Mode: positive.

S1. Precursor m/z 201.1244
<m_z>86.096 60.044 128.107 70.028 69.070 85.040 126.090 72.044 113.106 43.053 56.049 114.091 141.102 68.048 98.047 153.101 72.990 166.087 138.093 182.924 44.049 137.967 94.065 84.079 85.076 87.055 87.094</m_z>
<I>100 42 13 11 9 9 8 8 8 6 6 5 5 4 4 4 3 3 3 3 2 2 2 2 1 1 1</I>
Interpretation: C9H17N2O3+; most likely C9H16N2O3 as [M+H]+. No structure assigned. RT 1.8 min.
Chance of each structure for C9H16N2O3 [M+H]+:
CC(C)CC1N=C(O)C(CO)N=C1O: 16%
not listed: 84%
Fragment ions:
43.053: C3H7+
56.049: C3H6N+
60.044: C2H6NO+
69.070: C5H9+
70.028: C3H4NO+
72.044: C3H6NO+
85.040: C3H5N2O+
86.096: C5H12N+
113.106: C6H13N2+
114.091: C6H12NO+
126.090: C7H12NO+
128.107: C7H14NO+
141.102: C7H13N2O+

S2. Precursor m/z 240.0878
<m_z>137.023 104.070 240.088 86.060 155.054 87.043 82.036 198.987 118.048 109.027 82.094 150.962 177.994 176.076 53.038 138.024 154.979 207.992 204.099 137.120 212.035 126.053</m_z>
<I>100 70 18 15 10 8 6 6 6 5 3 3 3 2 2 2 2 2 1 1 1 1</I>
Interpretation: C11H14NO5+; most likely C11H13NO5 as [M+H]+. No structure assigned. RT 2.0 min.
Fragment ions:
86.060: C4H8NO+
87.043: C4H7O2+
104.070: C4H10NO2+
109.027: C6H5O2+
137.023: C7H5O3+
240.088: precursor

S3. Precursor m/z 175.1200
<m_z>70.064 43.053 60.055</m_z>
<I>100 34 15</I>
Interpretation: [M+H]+ of C6H14N4O2, probably Arginine, NC(N)=NCCCC(N)C(=O)O. Class: Carboxylic acids and derivatives. RT 1.0 min.
Chance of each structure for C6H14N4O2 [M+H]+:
Arginine, NC(N)=NCCCC(N)C(=O)O: 86%
not listed: 14%
Fragment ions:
43.053: C3H7+
70.064: C4H8N+

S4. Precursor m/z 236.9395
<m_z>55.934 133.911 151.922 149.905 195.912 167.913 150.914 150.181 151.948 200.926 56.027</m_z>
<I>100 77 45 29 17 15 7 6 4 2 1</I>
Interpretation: Likely inorganic or metal-containing ion. RT 0.8 min.

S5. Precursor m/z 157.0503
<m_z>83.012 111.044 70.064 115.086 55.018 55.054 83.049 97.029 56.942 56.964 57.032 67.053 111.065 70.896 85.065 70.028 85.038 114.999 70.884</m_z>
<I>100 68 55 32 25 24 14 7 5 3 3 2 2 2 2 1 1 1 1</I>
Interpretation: Mass differences fit CH2O2 to 111.044, C2H2O3 to 83.049. By mass alone: 83.012 C4H3O2+, 70.064 C4H8N+, 55.054 C4H7+, 55.018 C3H3O+. Commonly read as 70.064 (proline immonium), though other structures fit. RT 1.4 min.

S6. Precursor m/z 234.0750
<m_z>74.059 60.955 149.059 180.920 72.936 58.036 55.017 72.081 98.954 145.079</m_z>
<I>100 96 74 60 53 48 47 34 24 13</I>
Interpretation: Ion formula probably C10H13NNaO4+. Much of the strong signal is not assigned to this ion. RT 1.6 min.

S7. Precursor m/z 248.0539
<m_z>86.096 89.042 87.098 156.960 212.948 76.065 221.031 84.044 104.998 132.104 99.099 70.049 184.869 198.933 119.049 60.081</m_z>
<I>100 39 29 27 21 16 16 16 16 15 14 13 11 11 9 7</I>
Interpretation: Composition C10H11NNaO5+; not identified further. This ion alone may not settle the call. Much of the strong signal is not assigned to this ion. RT 1.7 min.

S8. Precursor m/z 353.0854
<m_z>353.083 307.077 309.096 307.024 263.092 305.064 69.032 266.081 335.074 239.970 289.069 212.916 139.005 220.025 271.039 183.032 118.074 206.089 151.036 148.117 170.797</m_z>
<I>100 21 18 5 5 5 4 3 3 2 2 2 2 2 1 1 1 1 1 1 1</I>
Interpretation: Mass differences fit CH2O2 to 307.077. Tentative formulas, best first: C16H16F2N2O3P+, score 0.73. Top candidate: [M+H]+ of C16H15F2N2O3P. RT 1.8 min.

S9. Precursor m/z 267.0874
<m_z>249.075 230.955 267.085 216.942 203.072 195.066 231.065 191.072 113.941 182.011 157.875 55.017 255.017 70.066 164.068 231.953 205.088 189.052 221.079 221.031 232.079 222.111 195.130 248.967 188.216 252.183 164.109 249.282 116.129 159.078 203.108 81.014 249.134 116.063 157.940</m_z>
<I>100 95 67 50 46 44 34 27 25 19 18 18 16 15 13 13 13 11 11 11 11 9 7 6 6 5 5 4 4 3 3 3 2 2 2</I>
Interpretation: Mass differences fit H2O to 249.075, 2 H2O to 231.065, CH2O2 to 221.079. By mass alone: 70.066 C4H8N+, 55.017 C3H3O+. Commonly read as 70.066 (proline immonium), though other structures fit. RT 1.8 min.

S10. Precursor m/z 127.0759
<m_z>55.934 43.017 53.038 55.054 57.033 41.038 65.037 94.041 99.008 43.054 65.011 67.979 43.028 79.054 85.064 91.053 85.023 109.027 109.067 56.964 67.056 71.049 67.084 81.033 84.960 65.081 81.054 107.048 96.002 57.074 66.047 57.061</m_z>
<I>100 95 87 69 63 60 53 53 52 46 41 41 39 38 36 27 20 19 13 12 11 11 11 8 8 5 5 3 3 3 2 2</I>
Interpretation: C7H11O2+; most likely C7H10O2 as [M+H]+. No structure assigned. RT 1.8 min.
Fragment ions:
41.038: C3H5+
43.017: C2H3O+
43.054: C3H7+
53.038: C4H5+
55.054: C4H7+
57.033: C3H5O+
71.049: C4H7O+
79.054: C6H7+
81.033: C5H5O+
85.064: C5H9O+
91.053: C7H7+
94.041: C6H6O+•

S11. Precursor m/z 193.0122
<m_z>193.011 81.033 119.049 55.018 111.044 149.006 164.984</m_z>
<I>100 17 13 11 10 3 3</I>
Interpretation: Ion formula probably C7H6NaO5+. This ion alone may not settle the call. RT 1.5 min.

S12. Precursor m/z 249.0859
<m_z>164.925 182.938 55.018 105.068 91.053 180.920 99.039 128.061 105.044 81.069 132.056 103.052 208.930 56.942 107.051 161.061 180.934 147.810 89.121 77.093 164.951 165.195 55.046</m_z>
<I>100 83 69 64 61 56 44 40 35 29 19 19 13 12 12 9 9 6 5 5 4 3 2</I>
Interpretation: Composition C10H14N2NaO4+; not identified further. Class: Carboxylic acids and derivatives. This ion alone may not settle the call. RT 1.8 min.
Fragment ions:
55.018: C3H3O+
81.069: C6H9+
91.053: C7H7+
105.044: C6H5N2+
128.061: C10H8+•
132.056: C9H8O+•

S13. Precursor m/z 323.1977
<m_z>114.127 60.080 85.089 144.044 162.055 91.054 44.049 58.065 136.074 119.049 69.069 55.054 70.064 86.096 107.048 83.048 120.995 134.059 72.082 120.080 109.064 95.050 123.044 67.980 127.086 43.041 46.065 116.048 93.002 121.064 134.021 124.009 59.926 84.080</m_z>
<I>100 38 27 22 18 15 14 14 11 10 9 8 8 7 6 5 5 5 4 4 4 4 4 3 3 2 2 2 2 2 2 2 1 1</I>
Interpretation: Ion formula probably C17H27N2O4+. RT 2.1 min.
Fragment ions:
44.049: C2H6N+
55.054: C4H7+
58.065: C3H8N+
60.080: C3H10N+
69.069: C5H9+
70.064: C4H8N+
83.048: C5H7O+
86.096: C5H12N+
91.054: C7H7+
95.050: C6H7O+
107.048: C7H7O+
109.064: C7H9O+
114.127: C7H16N+
119.049: C8H7O+
120.080: C8H10N+
123.044: C7H7O2+
134.059: C8H8NO+
136.074: C8H10NO+
144.044: C9H6NO+
162.055: C9H8NO2+

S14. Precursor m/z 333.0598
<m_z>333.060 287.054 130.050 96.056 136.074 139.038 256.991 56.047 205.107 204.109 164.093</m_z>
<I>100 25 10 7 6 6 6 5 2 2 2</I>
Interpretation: Mass differences fit CH2O2 to 287.054. By mass alone: 130.050 C5H8NO3+. RT 2.2 min.

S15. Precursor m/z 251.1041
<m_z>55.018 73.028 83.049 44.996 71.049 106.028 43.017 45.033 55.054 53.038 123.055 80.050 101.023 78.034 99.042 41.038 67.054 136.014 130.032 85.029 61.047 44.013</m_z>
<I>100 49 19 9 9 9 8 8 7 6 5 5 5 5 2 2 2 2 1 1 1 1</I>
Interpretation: C12H15N2O4+; most likely C12H14N2O4 as [M+H]+. No structure assigned. RT 1.1 min.
Fragment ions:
43.017: C2H3O+
44.996: CHO2+
45.033: C2H5O+
53.038: C4H5+
55.018: C3H3O+
55.054: C4H7+
71.049: C4H7O+
73.028: C3H5O2+
78.034: C5H4N+
80.050: C5H6N+
83.049: C5H7O+
101.023: C4H5O3+
106.028: C6H4NO+
123.055: C6H7N2O+

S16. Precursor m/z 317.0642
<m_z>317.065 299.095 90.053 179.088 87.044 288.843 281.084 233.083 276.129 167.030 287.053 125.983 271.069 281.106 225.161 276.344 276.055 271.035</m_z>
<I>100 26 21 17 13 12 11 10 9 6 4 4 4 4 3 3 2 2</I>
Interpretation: Mass differences fit HCl to 281.084. By mass alone: 90.053 C3H8NO2+, 87.044 C4H7O2+. RT 1.8 min.

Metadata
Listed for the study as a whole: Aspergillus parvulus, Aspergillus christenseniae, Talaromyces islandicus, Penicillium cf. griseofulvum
Instrument: 6545 Q-TOF LC/MS
Study design: Screening of filamentous fungi for production of quinones (toluquinone, terreic acid, anthraquinones) on several agar and liquid media. Extracts of colonies, agar or supernatant were analysed by UHPLC-DAD-QTOF MS to see which strains and media yield the quinones.
Data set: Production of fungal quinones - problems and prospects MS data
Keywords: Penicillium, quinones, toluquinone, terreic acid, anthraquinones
